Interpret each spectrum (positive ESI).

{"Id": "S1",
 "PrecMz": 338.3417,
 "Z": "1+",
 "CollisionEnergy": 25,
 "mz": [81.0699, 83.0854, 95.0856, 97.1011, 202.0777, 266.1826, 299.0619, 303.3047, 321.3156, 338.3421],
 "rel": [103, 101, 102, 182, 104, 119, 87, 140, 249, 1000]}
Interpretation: A weak lead: FA 22:1 amide, C22H43NO, [M+H]+. Estimated probability 0.64. Observed at 21.8 min.
Peaks: 81.0699 C6H9+ | 83.0854 C6H11+ | 95.0856 C7H11+ | 97.1011 C7H13+ | 303.3047 C22H39+ loss of H2O + NH3 | 321.3156 C22H41O+ loss of NH3 | 338.3421 C22H44NO+ (precursor)

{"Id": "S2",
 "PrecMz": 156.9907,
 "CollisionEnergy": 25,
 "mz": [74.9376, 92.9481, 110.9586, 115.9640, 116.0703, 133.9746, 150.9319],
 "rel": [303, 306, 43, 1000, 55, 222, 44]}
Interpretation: Reads as inorganic or metal-containing ion. Estimated probability 0.80. Observed at 21.8 min.

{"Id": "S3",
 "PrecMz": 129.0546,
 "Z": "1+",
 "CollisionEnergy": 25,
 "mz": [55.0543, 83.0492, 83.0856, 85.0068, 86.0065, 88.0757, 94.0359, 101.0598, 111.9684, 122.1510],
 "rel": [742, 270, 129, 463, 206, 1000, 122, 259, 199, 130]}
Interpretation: Composition C6H9O3+; not identified further. May be an in-source fragment. Much of the strong signal is not assigned to this ion. Observed at 21.8 min.

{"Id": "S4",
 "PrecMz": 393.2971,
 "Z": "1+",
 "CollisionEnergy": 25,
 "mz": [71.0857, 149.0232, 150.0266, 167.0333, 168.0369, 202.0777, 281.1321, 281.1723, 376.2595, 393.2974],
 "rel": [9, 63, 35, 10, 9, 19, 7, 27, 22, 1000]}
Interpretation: Composition C22H42NaO4+; not identified further. Observed at 21.8 min.

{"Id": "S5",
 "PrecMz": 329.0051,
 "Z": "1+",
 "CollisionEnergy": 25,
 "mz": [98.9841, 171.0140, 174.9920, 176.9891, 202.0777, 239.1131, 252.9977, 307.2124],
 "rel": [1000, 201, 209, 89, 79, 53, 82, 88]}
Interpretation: Best ion formula, uncertain: C9H19Cl3O4P+. The selected precursor is its M+2 isotope peak. Estimated probability 0.86. Observed at 21.8 min.

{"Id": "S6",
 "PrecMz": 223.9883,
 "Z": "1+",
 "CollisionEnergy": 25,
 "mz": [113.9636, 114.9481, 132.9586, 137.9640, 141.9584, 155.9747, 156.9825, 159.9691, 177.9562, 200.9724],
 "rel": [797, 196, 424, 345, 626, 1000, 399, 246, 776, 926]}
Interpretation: Reads as inorganic or metal-containing ion. Estimated probability 0.80. Observed at 21.8 min.

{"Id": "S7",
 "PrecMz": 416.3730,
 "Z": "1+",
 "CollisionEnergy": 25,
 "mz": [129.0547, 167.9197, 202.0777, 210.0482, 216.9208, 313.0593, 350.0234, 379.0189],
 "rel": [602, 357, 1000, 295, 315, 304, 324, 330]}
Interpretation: C24H50NO4+; most likely C24H46O4 as [M+NH4]+. No structure assigned. Observed at 21.9 min.

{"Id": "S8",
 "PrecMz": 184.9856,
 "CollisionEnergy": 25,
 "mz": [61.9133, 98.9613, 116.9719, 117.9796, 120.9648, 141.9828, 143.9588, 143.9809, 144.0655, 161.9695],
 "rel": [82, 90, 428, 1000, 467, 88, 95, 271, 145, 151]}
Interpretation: Reads as inorganic or metal-containing ion. Estimated probability 0.65. Observed at 22.0 min.

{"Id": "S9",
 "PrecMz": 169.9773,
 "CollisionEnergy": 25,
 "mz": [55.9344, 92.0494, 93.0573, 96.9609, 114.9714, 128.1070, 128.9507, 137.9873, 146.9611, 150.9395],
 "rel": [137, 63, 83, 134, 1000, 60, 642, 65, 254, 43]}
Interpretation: Reads as inorganic or metal-containing ion. Estimated probability 0.80. Observed at 22.2 min.

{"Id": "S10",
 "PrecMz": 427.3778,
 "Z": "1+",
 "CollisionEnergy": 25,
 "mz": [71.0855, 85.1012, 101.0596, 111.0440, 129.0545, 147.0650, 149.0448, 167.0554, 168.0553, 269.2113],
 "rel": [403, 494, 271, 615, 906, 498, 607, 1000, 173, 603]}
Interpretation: C26H51O4+; most likely C26H50O4 as [M+H]+. No structure assigned. Estimated probability 0.99. Observed at 22.4 min.
Peaks: 71.0855 C5H11+ | 85.1012 C6H13+ | 101.0596 C5H9O2+ | 111.0440 C6H7O2+ | 129.0545 C6H9O3+ | 147.0650 C6H11O4+ | 269.2113 C16H29O3+ loss of C10H22O
Possible structures for C26H50O4 [M+H]+ (probability): 0.21 bis(8-methylnonyl) hexanedioate, CC(C)CCCCCCCOC(=O)CCCCC(=O)OCCCCCCCC(C)C | 0.05 didecyl hexanedioate, CCCCCCCCCCOC(=O)CCCCC(=O)OCCCCCCCCCC | 0.04 CC(C)CCCC(C)CCOC(=O)CCCCC(=O)OCCC(C)CCCC(C)C (in silico) | 0.04 bis(5-methyl-2-propan-2-ylhexyl) hexanedioate, CC(C)CCC(COC(=O)CCCCC(=O)OCC(CCC(C)C)C(C)C)C(C)C | 0.04 bis(2-ethyloctyl) hexanedioate, CCCCCCC(CC)COC(=O)CCCCC(=O)OCC(CC)CCCCCC | 0.62 not listed

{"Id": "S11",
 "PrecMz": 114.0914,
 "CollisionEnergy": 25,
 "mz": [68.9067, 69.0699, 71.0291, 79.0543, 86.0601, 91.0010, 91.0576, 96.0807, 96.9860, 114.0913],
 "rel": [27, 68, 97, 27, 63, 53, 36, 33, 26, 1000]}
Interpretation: C6H12NO+; most likely C6H11NO as [M+H]+. No structure assigned. The spectrum may be mixed. Observed at 22.4 min.

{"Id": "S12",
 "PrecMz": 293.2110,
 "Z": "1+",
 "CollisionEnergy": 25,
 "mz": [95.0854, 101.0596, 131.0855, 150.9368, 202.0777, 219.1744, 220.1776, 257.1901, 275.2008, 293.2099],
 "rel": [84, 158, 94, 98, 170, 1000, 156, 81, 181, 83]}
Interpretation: Best ion formula, uncertain: C18H29O3+. Estimated probability 0.81. Observed at 22.4 min.
Peaks: 95.0854 C7H11+ loss of C11H18O3 | 101.0596 C5H9O2+ loss of C13H20O | 131.0855 C10H11+ loss of C8H18O3 | 219.1744 C15H23O+ loss of C3H6O2 | 257.1901 C18H25O+ loss of 2 H2O | 275.2008 C18H27O2+ loss of H2O | 293.2099 C18H29O3+ (precursor)

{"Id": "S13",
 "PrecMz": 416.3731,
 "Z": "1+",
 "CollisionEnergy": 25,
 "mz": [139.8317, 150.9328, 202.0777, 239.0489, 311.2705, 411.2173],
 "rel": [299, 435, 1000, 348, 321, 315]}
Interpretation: Best ion formula, uncertain: C24H50NO4+. Much of the strong signal is not assigned to this ion. Observed at 22.5 min.

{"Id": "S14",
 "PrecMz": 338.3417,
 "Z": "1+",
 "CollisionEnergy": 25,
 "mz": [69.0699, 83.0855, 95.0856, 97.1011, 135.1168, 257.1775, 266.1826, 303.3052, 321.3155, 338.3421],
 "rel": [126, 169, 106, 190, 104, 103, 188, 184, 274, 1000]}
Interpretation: A weak lead: FA 22:1 amide, C22H43NO, [M+H]+. Estimated probability 0.56. Observed at 22.7 min.
Peaks: 69.0699 C5H9+ | 83.0855 C6H11+ | 95.0856 C7H11+ | 97.1011 C7H13+ | 135.1168 C10H15+ | 303.3052 C22H39+ loss of H2O + NH3 | 321.3155 C22H41O+ loss of NH3 | 338.3421 C22H44NO+ (precursor)

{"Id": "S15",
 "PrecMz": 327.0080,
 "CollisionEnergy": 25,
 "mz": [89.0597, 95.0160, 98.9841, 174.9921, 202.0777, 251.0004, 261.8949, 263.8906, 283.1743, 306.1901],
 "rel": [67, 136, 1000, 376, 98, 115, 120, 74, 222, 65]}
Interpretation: C9H19Cl3O4P+; most likely C9H18Cl3O4P as [M+H]+. No structure assigned. This scan alone may not settle the call. Estimated probability 0.78. The spectrum may be mixed. Observed at 22.8 min.

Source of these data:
Sample origin: Homo sapiens
MS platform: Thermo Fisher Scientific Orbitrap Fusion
Sample metadata: material: breast milk; extract: methanol; clinical group: maternal vitamin D deficient (25-D <20 ng/mL); chromatography: Reversed phase; Phenomenex Luna C18 (100 mm x 1 mm, 3-micron, 100 angstrom Pore); sample source: Maternal Breast Milk MS Ionization; vitamin d status: Low
Project: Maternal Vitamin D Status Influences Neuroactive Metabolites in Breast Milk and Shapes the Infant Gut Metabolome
